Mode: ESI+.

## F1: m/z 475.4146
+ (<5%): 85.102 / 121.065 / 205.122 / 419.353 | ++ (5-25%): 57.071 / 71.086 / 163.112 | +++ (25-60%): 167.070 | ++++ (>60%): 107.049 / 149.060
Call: Likely octadecyl 3-(3-tert-butyl-4-hydroxyphenyl)propanoate, CCCCCCCCCCCCCCCCCCOC(=O)CCc1ccc(O)c(C(C)(C)C)c1 or a close isomer (C31H54O3, [M+H]+). Confidence 0.71. Observed at 2421 s.
Assigned peaks: 205.122 C13H17O2+; 167.070 C9H11O3+; 163.112 C11H15O+; 149.060 C9H9O2+; 107.049 C7H7O+; 71.086 C5H11+; 57.071 C4H9+
Ranked candidates for C31H54O3 [M+H]+: 71% octadecyl 3-(3-tert-butyl-4-hydroxyphenyl)propanoate, CCCCCCCCCCCCCCCCCCOC(=O)CCc1ccc(O)c(C(C)(C)C)c1; 4% tetradecyl 3-(3,5-ditert-butyl-4-hydroxyphenyl)propanoate, CCCCCCCCCCCCCCOC(=O)CCc1cc(C(C)(C)C)c(O)c(C(C)(C)C)c1; 25% something else

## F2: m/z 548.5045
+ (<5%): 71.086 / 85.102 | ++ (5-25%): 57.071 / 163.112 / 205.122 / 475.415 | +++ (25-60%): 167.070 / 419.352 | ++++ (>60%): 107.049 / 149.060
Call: Likely Irganox 1076, CCCCCCCCCCCCCCCCCCOC(=O)CCc1cc(C(C)(C)C)c(O)c(C(C)(C)C)c1 or a close isomer (C35H62O3, [M+NH4]+). Class: Fatty Acyls. Confidence 0.73. Observed at 2423 s.
Assigned peaks: 167.070 C9H11O3+; 163.112 C11H15O+; 149.060 C9H9O2+; 107.049 C7H7O+; 71.086 C5H11+; 57.071 C4H9+
Ranked candidates for C35H62O3 [M+NH4]+: 73% Irganox 1076, CCCCCCCCCCCCCCCCCCOC(=O)CCc1cc(C(C)(C)C)c(O)c(C(C)(C)C)c1; 5% octadecyl 3-(2,3-ditert-butyl-4-hydroxyphenyl)propanoate, CCCCCCCCCCCCCCCCCCOC(=O)CCc1ccc(O)c(C(C)(C)C)c1C(C)(C)C; 22% something else

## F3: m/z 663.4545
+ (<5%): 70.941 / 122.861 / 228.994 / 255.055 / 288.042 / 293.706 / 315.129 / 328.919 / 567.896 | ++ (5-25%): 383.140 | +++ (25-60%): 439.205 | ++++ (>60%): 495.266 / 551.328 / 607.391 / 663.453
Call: Best ion formula, uncertain: C42H64O4P+. The call may need more than this one scan. Observed at 2425 s.

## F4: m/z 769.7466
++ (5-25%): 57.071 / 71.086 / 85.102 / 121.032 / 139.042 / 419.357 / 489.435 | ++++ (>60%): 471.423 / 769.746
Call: Fragments with one fitting formula: 85.102 C6H13+, 71.086 C5H11+. No confident formula. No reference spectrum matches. Observed at 2439 s.

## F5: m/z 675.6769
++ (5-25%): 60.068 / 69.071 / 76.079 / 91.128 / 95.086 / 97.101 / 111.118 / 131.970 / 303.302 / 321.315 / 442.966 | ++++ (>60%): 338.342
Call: Ion formula C44H87N2O2+; adduct and structure open. Observed at 2445 s.

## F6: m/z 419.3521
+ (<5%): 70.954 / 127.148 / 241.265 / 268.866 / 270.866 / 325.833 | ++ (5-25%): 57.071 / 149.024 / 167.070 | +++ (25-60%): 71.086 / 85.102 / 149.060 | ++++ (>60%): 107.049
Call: C27H47O3+; most likely C27H46O3 as [M+H]+. No structure assigned. Confidence 0.99. Observed at 2446 s.
Assigned peaks: 149.060 C9H9O2+; 127.148 C9H19+; 107.049 C7H7O+; 85.102 C6H13+; 71.086 C5H11+; 57.071 C4H9+
Ranked candidates for C27H46O3 [M+H]+: 29% octadecyl 3-(4-hydroxyphenyl)propanoate, CCCCCCCCCCCCCCCCCCOC(=O)CCc1ccc(O)cc1; 71% something else

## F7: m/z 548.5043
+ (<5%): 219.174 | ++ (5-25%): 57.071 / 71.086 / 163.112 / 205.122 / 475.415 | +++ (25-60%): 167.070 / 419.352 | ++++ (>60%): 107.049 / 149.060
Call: Likely Irganox 1076, CCCCCCCCCCCCCCCCCCOC(=O)CCc1cc(C(C)(C)C)c(O)c(C(C)(C)C)c1 or a close isomer (C35H62O3, [M+NH4]+). Class: Fatty Acyls. Confidence 0.81. Observed at 2447 s.
Assigned peaks: 167.070 C9H11O3+; 163.112 C11H15O+; 149.060 C9H9O2+; 107.049 C7H7O+; 71.086 C5H11+; 57.071 C4H9+
Ranked candidates for C35H62O3 [M+NH4]+: 81% Irganox 1076, CCCCCCCCCCCCCCCCCCOC(=O)CCc1cc(C(C)(C)C)c(O)c(C(C)(C)C)c1; 19% something else

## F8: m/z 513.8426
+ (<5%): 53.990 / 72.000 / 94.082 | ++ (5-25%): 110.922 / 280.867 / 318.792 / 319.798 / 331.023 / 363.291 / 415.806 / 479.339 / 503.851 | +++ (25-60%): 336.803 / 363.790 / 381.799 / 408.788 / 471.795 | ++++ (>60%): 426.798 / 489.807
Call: Likely inorganic or metal-containing ion. Confidence 0.80. Observed at 2452 s.

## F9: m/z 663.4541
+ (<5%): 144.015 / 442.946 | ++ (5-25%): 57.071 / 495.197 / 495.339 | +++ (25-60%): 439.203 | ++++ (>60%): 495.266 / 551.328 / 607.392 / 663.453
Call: [M+H]+ of C42H63O4P, probably Tris(2,4-di-tert-butylphenyl)phosphate, CC(C)(C)c1ccc(OP(=O)(Oc2ccc(C(C)(C)C)cc2C(C)(C)C)Oc2ccc(C(C)(C)C)cc2C(C)(C)C)c(C(C)(C)C)c1. Observed at 2464 s.

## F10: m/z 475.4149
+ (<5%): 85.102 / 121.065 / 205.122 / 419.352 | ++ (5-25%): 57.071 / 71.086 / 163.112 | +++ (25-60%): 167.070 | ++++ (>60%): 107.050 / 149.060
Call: Likely octadecyl 3-(3-tert-butyl-4-hydroxyphenyl)propanoate, CCCCCCCCCCCCCCCCCCOC(=O)CCc1ccc(O)c(C(C)(C)C)c1 or a close isomer (C31H54O3, [M+H]+). Confidence 0.71. Observed at 2468 s.
Assigned peaks: 167.070 C9H11O3+; 163.112 C11H15O+; 149.060 C9H9O2+; 121.065 C8H9O+; 107.050 C7H7O+; 85.102 C6H13+; 71.086 C5H11+; 57.071 C4H9+
Ranked candidates for C31H54O3 [M+H]+: 71% octadecyl 3-(3-tert-butyl-4-hydroxyphenyl)propanoate, CCCCCCCCCCCCCCCCCCOC(=O)CCc1ccc(O)c(C(C)(C)C)c1; 4% tetradecyl 3-(3,5-ditert-butyl-4-hydroxyphenyl)propanoate, CCCCCCCCCCCCCCOC(=O)CCc1cc(C(C)(C)C)c(O)c(C(C)(C)C)c1; 25% something else

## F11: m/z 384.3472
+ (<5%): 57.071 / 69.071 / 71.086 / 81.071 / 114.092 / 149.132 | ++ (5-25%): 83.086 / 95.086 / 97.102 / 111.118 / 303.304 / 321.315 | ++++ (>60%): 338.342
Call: Ion formula C23H46NO3+; adduct and structure open. Observed at 2473 s.

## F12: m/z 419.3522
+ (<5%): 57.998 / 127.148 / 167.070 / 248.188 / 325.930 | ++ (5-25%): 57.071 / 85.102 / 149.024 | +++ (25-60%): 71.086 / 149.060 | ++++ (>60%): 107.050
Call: C27H47O3+; most likely C27H46O3 as [M+H]+. No structure assigned. Confidence 0.99. Observed at 2495 s.
Assigned peaks: 167.070 C9H11O3+; 149.060 C9H9O2+; 127.148 C9H19+; 107.050 C7H7O+; 85.102 C6H13+; 71.086 C5H11+; 57.071 C4H9+
Ranked candidates for C27H46O3 [M+H]+: 29% octadecyl 3-(4-hydroxyphenyl)propanoate, CCCCCCCCCCCCCCCCCCOC(=O)CCc1ccc(O)cc1; 71% something else

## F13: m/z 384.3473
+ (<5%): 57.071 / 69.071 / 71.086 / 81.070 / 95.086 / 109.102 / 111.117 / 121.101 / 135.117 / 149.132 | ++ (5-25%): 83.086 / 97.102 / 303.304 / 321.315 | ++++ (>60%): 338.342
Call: Ion formula C23H46NO3+; adduct and structure open. Observed at 2496 s.

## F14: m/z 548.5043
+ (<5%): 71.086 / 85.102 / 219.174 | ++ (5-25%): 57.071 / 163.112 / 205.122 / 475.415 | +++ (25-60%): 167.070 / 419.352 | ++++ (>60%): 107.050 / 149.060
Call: Likely Irganox 1076, CCCCCCCCCCCCCCCCCCOC(=O)CCc1cc(C(C)(C)C)c(O)c(C(C)(C)C)c1 or a close isomer (C35H62O3, [M+NH4]+). Confidence 0.73. Observed at 2500 s.
Assigned peaks: 167.070 C9H11O3+; 163.112 C11H15O+; 149.060 C9H9O2+; 107.050 C7H7O+; 71.086 C5H11+; 57.071 C4H9+
Ranked candidates for C35H62O3 [M+NH4]+: 73% Irganox 1076, CCCCCCCCCCCCCCCCCCOC(=O)CCc1cc(C(C)(C)C)c(O)c(C(C)(C)C)c1; 5% octadecyl 3-(2,3-ditert-butyl-4-hydroxyphenyl)propanoate, CCCCCCCCCCCCCCCCCCOC(=O)CCc1ccc(O)c(C(C)(C)C)c1C(C)(C)C; 22% something else

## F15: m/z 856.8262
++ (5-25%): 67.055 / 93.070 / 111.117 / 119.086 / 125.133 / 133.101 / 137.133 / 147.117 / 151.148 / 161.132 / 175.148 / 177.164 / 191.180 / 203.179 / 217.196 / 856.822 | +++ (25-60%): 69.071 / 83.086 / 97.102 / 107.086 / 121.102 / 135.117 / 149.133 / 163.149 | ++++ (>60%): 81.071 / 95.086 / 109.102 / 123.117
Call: Fragments with one fitting formula: 163.149 C12H19+, 151.148 C11H19+, 147.117 C11H15+, 137.133 C10H17+, 135.117 C10H15+, 133.101 C10H13+, 125.133 C9H17+, 123.117 C9H15+, 121.102 C9H13+, 111.117 C8H15+, 109.102 C8H13+, 107.086 C8H11+, 97.102 C7H13+, 95.086 C7H11+, 93.070 C7H9+, 83.086 C6H11+, 81.071 C6H9+, 69.071 C5H9+, 67.055 C5H7+. No confident formula. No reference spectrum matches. Observed at 2513 s.

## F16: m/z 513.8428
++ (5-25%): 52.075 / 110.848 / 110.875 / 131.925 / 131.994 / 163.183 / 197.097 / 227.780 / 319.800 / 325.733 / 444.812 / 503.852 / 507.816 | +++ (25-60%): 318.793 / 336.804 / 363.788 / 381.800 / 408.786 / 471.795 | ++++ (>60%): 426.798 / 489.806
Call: Likely inorganic or metal-containing ion. Confidence 0.80. Observed at 2514 s.

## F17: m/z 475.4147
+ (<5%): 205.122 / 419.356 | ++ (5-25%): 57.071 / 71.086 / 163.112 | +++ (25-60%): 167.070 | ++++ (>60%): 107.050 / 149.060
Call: Likely octadecyl 3-(3-tert-butyl-4-hydroxyphenyl)propanoate, CCCCCCCCCCCCCCCCCCOC(=O)CCc1ccc(O)c(C(C)(C)C)c1 or a close isomer (C31H54O3, [M+H]+). Confidence 0.71. Observed at 2514 s.
Assigned peaks: 167.070 C9H11O3+; 163.112 C11H15O+; 149.060 C9H9O2+; 107.050 C7H7O+; 71.086 C5H11+; 57.071 C4H9+
Ranked candidates for C31H54O3 [M+H]+: 71% octadecyl 3-(3-tert-butyl-4-hydroxyphenyl)propanoate, CCCCCCCCCCCCCCCCCCOC(=O)CCc1ccc(O)c(C(C)(C)C)c1; 4% tetradecyl 3-(3,5-ditert-butyl-4-hydroxyphenyl)propanoate, CCCCCCCCCCCCCCOC(=O)CCc1cc(C(C)(C)C)c(O)c(C(C)(C)C)c1; 25% something else

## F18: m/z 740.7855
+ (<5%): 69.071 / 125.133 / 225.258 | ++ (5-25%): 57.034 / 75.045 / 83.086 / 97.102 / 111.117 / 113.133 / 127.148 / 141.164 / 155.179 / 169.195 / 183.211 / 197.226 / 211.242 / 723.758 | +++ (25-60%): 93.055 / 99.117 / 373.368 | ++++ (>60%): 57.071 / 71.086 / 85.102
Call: C48H102NO3+; most likely C48H98O3 as [M+NH4]+. No structure assigned. Confidence 0.81. Observed at 2517 s.
Assigned peaks: 183.211 C13H27+; 169.195 C12H25+; 155.179 C11H23+; 141.164 C10H21+; 127.148 C9H19+; 125.133 C9H17+; 113.133 C8H17+; 111.117 C8H15+; 99.117 C7H15+; 97.102 C7H13+; 93.055 C3H9O3+; 85.102 C6H13+; 83.086 C6H11+; 75.045 C3H7O2+; 71.086 C5H11+; 57.071 C4H9+; 57.034 C3H5O+

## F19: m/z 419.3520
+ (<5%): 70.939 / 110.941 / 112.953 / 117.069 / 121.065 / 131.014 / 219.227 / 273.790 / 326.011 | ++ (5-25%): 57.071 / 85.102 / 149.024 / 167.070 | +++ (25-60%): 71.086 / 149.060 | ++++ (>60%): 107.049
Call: C27H47O3+; most likely C27H46O3 as [M+H]+. No structure assigned. Class: Fatty Acyls. Confidence 0.98. Observed at 2521 s.
Assigned peaks: 167.070 C9H11O3+; 149.060 C9H9O2+; 107.049 C7H7O+; 85.102 C6H13+; 71.086 C5H11+; 57.071 C4H9+
Ranked candidates for C27H46O3 [M+H]+: 29% octadecyl 3-(4-hydroxyphenyl)propanoate, CCCCCCCCCCCCCCCCCCOC(=O)CCc1ccc(O)cc1; 71% something else

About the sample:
Species: Natronolimnobius innermongolicus
Acquired on: Q Exactive
Material: archaeal cells, intact polar lipids
Strain: JCM 12255
Data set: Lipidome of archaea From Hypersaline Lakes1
Keywords: hypersaline lakes, lipids, archaea, sulfur-respiring haloarchaea
